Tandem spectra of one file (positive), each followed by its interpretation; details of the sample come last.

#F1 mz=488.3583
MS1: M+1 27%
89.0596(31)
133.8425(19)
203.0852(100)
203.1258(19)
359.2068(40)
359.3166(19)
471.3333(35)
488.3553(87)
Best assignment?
Tentative composition C26H50NO7+. This spectrum alone may not be enough to confirm it. Estimated probability 0.71. It comes off at 227 s. Collision energy 21.
Structure candidates for C26H46O7 [M+NH4]+, most likely first: 0.33 CC(C)(C)CC(C)(C)c1ccc(OCCOCCOCCOCCOCCOCCO)cc1 | 0.67 something else
Peak assignments: m/z 203.0852 C16H11+ | m/z 359.2068 C18H31O7+ | m/z 359.3166 C21H43O4+ | m/z 488.3553 C26H50NO7+ (precursor)

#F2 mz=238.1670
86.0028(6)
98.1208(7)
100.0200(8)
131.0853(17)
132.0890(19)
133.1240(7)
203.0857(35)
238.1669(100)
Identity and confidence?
The ion is C18H21+. The selected precursor is its M+1 isotope peak. It comes off at 234 s. Collision energy 21.

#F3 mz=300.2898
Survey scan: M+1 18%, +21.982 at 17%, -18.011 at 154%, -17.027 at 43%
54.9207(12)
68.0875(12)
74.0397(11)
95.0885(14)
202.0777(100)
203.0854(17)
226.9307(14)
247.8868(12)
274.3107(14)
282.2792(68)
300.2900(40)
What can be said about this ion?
Tentative composition C18H38NO2+. Much of the strong signal is not assigned to this ion. It comes off at 232 s. Collision energy 21.

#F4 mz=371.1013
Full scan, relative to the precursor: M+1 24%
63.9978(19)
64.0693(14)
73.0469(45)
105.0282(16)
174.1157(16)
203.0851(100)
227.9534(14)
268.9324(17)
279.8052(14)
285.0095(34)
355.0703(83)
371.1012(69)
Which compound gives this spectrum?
Likely siloxane background ion. Estimated probability 0.95. It comes off at 228 s. Collision energy 21.

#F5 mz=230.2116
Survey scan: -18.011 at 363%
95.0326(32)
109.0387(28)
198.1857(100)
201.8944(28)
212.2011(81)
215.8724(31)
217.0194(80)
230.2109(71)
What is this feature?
Tentative composition C13H28NO2+. It comes off at 236 s. Collision energy 21.

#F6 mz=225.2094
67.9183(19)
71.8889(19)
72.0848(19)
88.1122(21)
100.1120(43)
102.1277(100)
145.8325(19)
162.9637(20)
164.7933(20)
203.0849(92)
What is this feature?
No confident match or formula. The spectrum may be mixed. It comes off at 230 s. Collision energy 21.

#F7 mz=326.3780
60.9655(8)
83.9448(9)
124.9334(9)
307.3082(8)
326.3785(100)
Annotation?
Tentative composition C22H48N+. It comes off at 238 s. Collision energy 21.

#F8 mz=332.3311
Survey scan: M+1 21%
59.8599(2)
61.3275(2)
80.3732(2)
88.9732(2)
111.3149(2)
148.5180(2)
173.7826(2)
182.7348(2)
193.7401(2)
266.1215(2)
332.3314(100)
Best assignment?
The ion is C23H42N+. A better scan would help confirm this. It comes off at 238 s. Collision energy 21.

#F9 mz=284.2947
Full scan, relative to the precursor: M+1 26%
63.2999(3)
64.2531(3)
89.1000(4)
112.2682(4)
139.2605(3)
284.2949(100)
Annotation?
The ion is C18H38NO+. A better scan would help confirm this. It comes off at 226 s. Collision energy 21.

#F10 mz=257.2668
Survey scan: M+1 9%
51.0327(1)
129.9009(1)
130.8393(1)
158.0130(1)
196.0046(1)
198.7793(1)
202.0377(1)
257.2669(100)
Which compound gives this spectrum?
The ion is C16H34NO+. The selected precursor is its M+1 isotope peak. It comes off at 238 s. Collision energy 21.

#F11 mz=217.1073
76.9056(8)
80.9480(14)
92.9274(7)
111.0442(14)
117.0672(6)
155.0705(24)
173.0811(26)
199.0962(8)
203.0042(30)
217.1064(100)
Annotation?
Tentative composition C10H17O5+. A better scan would help confirm this. Estimated probability 0.82. The spectrum may be mixed. It comes off at 236 s. Collision energy 21.
Structure candidates for C10H16O5 [M+H]+, most likely first: 0.10 Lactone G (AA-DEG), O=C1CCCCC(=O)OCCOCCO1 | 0.90 something else
Peak assignments: m/z 111.0442 C6H7O2+ | m/z 155.0705 C8H11O3+ (C2H6O2 lost) | m/z 173.0811 C8H13O4+ (C2H4O lost) | m/z 199.0962 C10H15O4+ (H2O lost) | m/z 217.1064 C10H17O5+ (precursor)

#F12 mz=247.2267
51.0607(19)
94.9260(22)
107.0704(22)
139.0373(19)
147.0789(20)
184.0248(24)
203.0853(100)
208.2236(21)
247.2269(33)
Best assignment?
The ion is C14H31O3+. A better scan would help confirm this. Much of the strong signal is not assigned to this ion. It comes off at 234 s. Collision energy 21.

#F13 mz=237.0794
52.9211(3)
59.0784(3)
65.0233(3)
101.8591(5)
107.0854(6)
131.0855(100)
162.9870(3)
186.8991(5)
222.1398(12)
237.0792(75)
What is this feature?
Unassigned. The spectrum may be mixed. It comes off at 229 s. Collision energy 21.

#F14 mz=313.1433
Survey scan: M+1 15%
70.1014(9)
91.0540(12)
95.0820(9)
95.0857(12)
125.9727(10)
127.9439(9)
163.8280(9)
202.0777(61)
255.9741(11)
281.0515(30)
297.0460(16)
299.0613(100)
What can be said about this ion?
Not annotated. It comes off at 230 s. Collision energy 21.

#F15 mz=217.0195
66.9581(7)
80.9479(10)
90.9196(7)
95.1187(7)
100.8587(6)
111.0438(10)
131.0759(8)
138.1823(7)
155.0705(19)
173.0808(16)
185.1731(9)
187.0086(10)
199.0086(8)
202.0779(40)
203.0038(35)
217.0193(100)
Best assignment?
Unassigned. The spectrum may be mixed. It comes off at 232 s. Collision energy 21.

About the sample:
Source: Homo sapiens; human cytomegalovirus
Acquired on: Thermo Orbitrap Exploris 240
Preparation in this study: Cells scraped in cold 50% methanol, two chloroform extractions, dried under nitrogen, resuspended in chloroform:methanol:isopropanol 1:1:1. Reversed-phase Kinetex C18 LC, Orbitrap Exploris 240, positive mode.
Sample metadata: material: cultured primary fibroblast cells; strain: primary human foreskin fibroblasts (HFF); method: positive mode, reversed phase C18; time: 72 hours post infection; dose: 100 ug/mL; treatment: HCMV infection with phosphonoacetic acid
Study: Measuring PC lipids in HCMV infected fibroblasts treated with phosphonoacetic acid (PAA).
